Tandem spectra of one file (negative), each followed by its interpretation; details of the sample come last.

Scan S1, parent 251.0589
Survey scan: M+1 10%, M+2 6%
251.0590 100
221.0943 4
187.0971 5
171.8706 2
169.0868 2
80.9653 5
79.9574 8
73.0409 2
Tentative composition C9H15O6S-. (p = 0.74). It comes off at 3.1 min. Energy setting: 30.
Structure candidates for C9H16O6S [M-H]-, most likely first: CC1OS(=O)(=O)OC(C)C2OC(C)(C)OC12 0.20; something else 0.80
Annotated peaks: 80.9653 = HO3S-; 169.0868 = C9H13O3- (H2O3S lost); 187.0971 = C9H15O4- (O2S lost); 251.0590 = precursor

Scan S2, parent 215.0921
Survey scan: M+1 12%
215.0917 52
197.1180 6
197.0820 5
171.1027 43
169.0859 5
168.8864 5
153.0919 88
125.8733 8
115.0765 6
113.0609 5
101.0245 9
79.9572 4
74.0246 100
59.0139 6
Ion C10H15O5-, likely [M-H]- of C10H16O5; structure open. (p = 0.87). It comes off at 3.4 min. Energy setting: 30.
Annotated peaks: 59.0139 = C2H3O2-; 101.0245 = C4H5O3-; 113.0609 = C6H9O2-; 115.0765 = C6H11O2-; 153.0919 = C9H13O2- (CH2O3 lost); 169.0859 = C9H13O3- (CH2O2 lost); 171.1027 = C9H15O3- (CO2 lost); 197.0820 = C10H13O4- (H2O lost); 215.0917 = precursor

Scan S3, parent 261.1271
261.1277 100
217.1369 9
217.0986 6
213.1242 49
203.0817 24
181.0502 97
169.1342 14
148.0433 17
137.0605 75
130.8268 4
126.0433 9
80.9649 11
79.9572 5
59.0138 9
Ion formula C11H21N2O3S-; adduct and structure open. This scan alone may not settle the call. (p = 0.98) The spectrum may be mixed. It comes off at 3.1 min. Energy setting: 30.
Annotated peaks: 59.0138 = C2H3O2-; 80.9649 = HO3S-; 137.0605 = C8H9O2-; 148.0433 = C5H10NO2S-; 169.1342 = C9H17N2O- (C2H4O2S lost); 213.1242 = C10H17N2O3- (CH4S lost); 217.1369 = C10H21N2OS- (CO2 lost); 261.1277 = precursor

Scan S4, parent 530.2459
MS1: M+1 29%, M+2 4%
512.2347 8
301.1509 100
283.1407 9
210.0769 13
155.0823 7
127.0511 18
Tentative composition C22H36N5O10-. (p = 0.79). It comes off at 3.4 min. Energy setting: 30.
Annotated peaks: 127.0511 = C5H7N2O2-; 155.0823 = C7H11N2O2-; 210.0769 = C10H12NO4-; 283.1407 = C12H19N4O4-; 301.1509 = C12H21N4O5-; 512.2347 = C22H34N5O9- (H2O lost)

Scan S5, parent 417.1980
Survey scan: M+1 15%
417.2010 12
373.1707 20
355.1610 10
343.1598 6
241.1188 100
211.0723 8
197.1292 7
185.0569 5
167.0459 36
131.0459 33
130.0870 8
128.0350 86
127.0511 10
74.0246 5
Tentative composition C17H29N4O8-. This ion alone may not settle the call. (p = 0.61). It comes off at 3.2 min. Energy setting: 30.
Annotated peaks: 74.0246 = C2H4NO2-; 127.0511 = C5H7N2O2-; 128.0350 = C5H6NO3-; 130.0870 = C6H12NO2-; 131.0459 = C4H7N2O3-; 167.0459 = C7H7N2O3-; 185.0569 = C7H9N2O4-; 197.1292 = C10H17N2O2-; 211.0723 = C9H11N2O4-; 241.1188 = C11H17N2O4-; 355.1610 = C15H23N4O6- (C2H6O2 lost); 417.2010 = precursor

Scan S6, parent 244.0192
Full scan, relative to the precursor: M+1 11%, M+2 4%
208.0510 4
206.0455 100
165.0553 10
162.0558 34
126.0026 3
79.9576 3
Ion formula C10H9ClNO4-; adduct and structure open. What was isolated is the M+2 isotope of that ion. (p = 0.97). It comes off at 3.4 min. Energy setting: 30.

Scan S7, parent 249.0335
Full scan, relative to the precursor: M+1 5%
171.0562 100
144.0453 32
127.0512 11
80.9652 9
Tentative composition C11H9N2O3S-. (p = 0.85). It comes off at 3.3 min. Energy setting: 30.
Annotated peaks: 80.9652 = HO3S-; 144.0453 = C9H6NO-; 171.0562 = C10H7N2O- (CH2O2S lost)

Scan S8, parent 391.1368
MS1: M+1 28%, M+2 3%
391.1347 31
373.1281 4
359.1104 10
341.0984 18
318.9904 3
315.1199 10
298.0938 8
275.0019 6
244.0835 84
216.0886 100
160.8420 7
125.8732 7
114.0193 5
Likely COC(=O)NC(C(=O)OC)C(O)Cc1c(C)nc2n(C)c3nc[nH]c3c(=O)n12 (C16H20N6O6, [M-H]-). Class: Carboxylic acids and derivatives. (p = 0.73). It comes off at 3.4 min. Energy setting: 30.
Structure candidates for C16H20N6O6 [M-H]-, most likely first: COC(=O)NC(C(=O)OC)C(O)Cc1c(C)nc2n(C)c3nc[nH]c3c(=O)n12 0.73; something else 0.27
Annotated peaks: 114.0193 = C4H4NO3-; 216.0886 = C10H10N5O- (piece *Cc1c(C)nc2n(C)c3nc[nH]c3c(=O)n12); 244.0835 = C11H10N5O2- (piece *C(O)Cc1c(C)nc2n(C)c3nc[nH]c3c(=O)n12); 298.0938 = C14H12N5O3- (C2H7NO3 lost); 315.1199 = C14H15N6O3- (C2H4O3 lost); 359.1104 = C15H15N6O5- (CH4O lost); 391.1347 = precursor

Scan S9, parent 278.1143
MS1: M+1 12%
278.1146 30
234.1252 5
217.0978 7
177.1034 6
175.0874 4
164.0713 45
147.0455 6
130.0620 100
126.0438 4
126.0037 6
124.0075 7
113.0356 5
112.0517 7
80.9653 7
Tentatively Gly-Gly-Phe, NCC(=O)NCC(=O)NC(Cc1ccccc1)C(=O)O or a related isomer (C13H17N3O4, [M-H]-). Class: Carboxylic acids and derivatives. (p = 0.63). It comes off at 3.1 min. Energy setting: 30.
Structure candidates for C13H17N3O4 [M-H]-, most likely first: Gly-Gly-Phe, NCC(=O)NCC(=O)NC(Cc1ccccc1)C(=O)O 0.63; something else 0.37
Annotated peaks: 112.0517 = C4H6N3O-; 113.0356 = C4H5N2O2-; 130.0620 = C4H8N3O2-; 147.0455 = C9H7O2-; 164.0713 = C9H10NO2-; 175.0874 = C10H11N2O-; 177.1034 = C10H13N2O-; 217.0978 = C12H13N2O2- (CH3NO2 lost); 234.1252 = C12H16N3O2- (CO2 lost); 278.1146 = precursor

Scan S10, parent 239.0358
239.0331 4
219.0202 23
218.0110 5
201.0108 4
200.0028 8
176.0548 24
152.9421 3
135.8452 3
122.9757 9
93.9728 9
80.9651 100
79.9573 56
Reads as inorganic or metal-containing ion. (p = 0.65). It comes off at 3.2 min. Energy setting: 30.

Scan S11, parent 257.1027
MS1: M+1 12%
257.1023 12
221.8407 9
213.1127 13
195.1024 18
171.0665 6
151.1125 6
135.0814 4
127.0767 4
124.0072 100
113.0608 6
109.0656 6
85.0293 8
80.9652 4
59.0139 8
Tentative composition C12H17O6-. Some main peaks are unassigned, so the spectrum may be mixed. It comes off at 3.4 min. Energy setting: 30.

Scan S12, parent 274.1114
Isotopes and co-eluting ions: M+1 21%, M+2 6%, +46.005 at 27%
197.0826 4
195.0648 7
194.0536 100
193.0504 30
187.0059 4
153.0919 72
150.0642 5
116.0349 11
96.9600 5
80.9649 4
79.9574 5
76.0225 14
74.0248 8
Unknown. It comes off at 3.4 min. Energy setting: 30.

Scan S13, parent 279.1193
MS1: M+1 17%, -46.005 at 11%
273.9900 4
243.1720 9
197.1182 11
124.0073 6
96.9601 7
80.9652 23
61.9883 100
Formula candidates: C10H19N2O7-, score 0.20. It comes off at 3.4 min. Energy setting: 30.

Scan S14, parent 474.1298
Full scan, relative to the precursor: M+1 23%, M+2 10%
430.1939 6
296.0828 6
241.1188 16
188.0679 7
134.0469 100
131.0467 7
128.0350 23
Unknown. It comes off at 3.1 min. Energy setting: 30.

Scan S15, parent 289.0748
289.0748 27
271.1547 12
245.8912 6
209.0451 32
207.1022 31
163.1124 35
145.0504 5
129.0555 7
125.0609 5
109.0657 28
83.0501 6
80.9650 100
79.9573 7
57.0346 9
Tentative composition C12H17O6S-. (p = 0.51) The spectrum may be mixed. It comes off at 3.5 min. Energy setting: 30.
Annotated peaks: 57.0346 = C3H5O-; 80.9650 = HO3S-; 83.0501 = C5H7O-; 109.0657 = C7H9O-; 125.0609 = C7H9O2-; 129.0555 = C6H9O3-; 145.0504 = C6H9O4-; 163.1124 = C11H15O-; 207.1022 = C12H15O3- (H2O3S lost); 209.0451 = C10H9O5- (C2H8OS lost); 289.0748 = precursor

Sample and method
Organism: Mus musculus
MS platform: Thermo Orbitrap Exploris 120
Study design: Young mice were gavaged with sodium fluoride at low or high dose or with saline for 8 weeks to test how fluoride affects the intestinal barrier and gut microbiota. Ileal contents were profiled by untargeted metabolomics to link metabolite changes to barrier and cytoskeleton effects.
Extract: 80% methanol-water
Dose: 0 mg/kg
Treatment: saline control (gavage)
Strain: C57BL/6J
Time: 8 weeks
Material: ileal contents
Project: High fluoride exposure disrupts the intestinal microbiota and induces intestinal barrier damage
